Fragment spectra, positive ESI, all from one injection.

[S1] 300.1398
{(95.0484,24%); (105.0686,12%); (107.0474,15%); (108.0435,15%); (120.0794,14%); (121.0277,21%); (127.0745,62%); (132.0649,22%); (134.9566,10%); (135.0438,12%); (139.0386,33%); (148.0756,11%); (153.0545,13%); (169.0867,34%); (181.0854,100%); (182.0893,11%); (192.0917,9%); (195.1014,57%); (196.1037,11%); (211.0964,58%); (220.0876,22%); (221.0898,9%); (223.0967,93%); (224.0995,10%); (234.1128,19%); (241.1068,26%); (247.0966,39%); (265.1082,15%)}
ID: Losses from the precursor: C6H12O6 to 120.0794. Ranked ion formulas (unconfirmed): C14H22NO6+, score 0.37. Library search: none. Elutes at 1.9 min.

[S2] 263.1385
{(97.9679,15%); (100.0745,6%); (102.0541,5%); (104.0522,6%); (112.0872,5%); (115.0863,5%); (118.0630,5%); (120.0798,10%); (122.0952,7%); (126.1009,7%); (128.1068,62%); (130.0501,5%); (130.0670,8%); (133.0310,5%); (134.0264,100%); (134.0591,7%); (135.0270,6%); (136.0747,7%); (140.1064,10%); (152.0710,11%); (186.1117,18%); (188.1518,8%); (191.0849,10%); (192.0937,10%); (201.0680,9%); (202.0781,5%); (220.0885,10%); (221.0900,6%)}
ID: Small ions: 102.0541 C4H8NO2+. Ranked ion formulas (unconfirmed): C11H23N2O3S+, score 0.17. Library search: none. Elutes at 2.0 min.

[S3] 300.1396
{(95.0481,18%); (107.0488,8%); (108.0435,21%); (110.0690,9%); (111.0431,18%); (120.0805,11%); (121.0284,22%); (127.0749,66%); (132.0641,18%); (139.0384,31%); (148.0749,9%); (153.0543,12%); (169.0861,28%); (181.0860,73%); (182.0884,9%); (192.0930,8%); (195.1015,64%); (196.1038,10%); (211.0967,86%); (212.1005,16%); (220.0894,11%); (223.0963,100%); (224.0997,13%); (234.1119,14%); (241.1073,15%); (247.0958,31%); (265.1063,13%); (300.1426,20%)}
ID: Small ions: 132.0641 C5H10NO3+. Ranked ion formulas (unconfirmed): C14H22NO6+, score 0.20. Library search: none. Elutes at 2.0 min.

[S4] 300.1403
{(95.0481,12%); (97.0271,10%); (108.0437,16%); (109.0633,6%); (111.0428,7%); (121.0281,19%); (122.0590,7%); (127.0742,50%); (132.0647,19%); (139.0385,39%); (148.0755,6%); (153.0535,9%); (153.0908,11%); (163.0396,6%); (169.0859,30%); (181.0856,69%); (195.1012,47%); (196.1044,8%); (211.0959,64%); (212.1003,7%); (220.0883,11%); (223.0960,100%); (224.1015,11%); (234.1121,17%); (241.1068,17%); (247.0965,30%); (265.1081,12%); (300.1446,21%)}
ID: Ranked ion formulas (unconfirmed): C14H22NO6+, score 0.49. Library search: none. Elutes at 2.0 min.

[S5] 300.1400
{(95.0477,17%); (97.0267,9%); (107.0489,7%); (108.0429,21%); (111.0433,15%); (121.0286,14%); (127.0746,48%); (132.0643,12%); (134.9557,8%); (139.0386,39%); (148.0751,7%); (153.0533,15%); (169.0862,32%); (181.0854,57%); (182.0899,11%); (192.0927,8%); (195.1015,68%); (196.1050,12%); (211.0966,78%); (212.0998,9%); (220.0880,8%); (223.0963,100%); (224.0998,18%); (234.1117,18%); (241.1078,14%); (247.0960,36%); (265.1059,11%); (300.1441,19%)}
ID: Small ions: 132.0643 C5H10NO3+. Ranked ion formulas (unconfirmed): C14H22NO6+, score 0.24. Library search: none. Elutes at 2.0 min.

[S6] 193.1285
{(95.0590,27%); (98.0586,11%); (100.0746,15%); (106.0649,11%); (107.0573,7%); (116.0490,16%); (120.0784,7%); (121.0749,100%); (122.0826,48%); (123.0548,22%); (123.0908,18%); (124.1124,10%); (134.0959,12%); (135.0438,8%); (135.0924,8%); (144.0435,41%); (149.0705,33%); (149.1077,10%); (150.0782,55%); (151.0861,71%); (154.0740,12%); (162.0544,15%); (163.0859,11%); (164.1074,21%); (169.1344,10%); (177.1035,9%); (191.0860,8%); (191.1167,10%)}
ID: No confident formula. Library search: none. Elutes at 2.3 min.

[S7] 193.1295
{(95.0591,17%) C5H7N2+ loss of C6H10O; (98.0586,14%) C5H8NO+ loss of C6H9N; (106.0635,8%) C7H8N+ loss of C4H9NO; (107.0099,5%); (116.0481,7%) C8H6N+ loss of C3H11NO; (121.0749,75%) C7H9N2+ loss of C4H8O; (122.0828,53%); (123.0545,14%) C6H7N2O+ loss of C5H10; (123.0908,23%) C7H11N2+ loss of C4H6O; (124.1119,7%) C8H14N+ loss of C3H3NO; (133.0757,10%) C8H9N2+ loss of C3H8O; (134.0955,8%) C9H12N+ loss of C2H5NO; (141.1384,5%); (144.0435,9%); (149.0704,23%) C8H9N2O+ loss of C3H8; (149.1071,10%) C9H13N2+ loss of C2H4O; (150.0782,51%); (151.0854,71%) C8H11N2O+ loss of C3H6; (152.0900,7%); (152.1039,6%); (154.0733,15%); (163.0864,10%) C9H11N2O+ loss of C2H6; (164.1074,14%) C10H14NO+ loss of CH3N; (169.1330,5%); (177.1022,19%) C10H13N2O+ loss of CH4; (191.0840,7%); (191.1179,10%); (193.1335,100%) precursor}
ID: Ion C11H17N2O+, likely [M+H]+ of C11H16N2O; structure open. Estimated probability 0.78. Elutes at 2.4 min.

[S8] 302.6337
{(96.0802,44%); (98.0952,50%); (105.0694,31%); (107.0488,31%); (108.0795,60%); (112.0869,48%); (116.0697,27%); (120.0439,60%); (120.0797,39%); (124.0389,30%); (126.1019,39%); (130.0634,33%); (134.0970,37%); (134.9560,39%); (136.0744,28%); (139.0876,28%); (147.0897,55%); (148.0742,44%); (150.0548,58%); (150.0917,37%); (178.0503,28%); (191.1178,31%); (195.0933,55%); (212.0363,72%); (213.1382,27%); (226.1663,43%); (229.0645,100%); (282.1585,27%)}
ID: Small ions: 98.0952 C6H12N+. No confident formula. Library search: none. Elutes at 3.4 min.

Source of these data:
Source: Photorhabdus or Xenorhabdus
Acquired on: impact
Preparation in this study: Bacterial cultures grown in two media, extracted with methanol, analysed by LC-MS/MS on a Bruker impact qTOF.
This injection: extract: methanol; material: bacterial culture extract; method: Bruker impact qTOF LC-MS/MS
Study: PhotoXeno Thai screen
MassIVE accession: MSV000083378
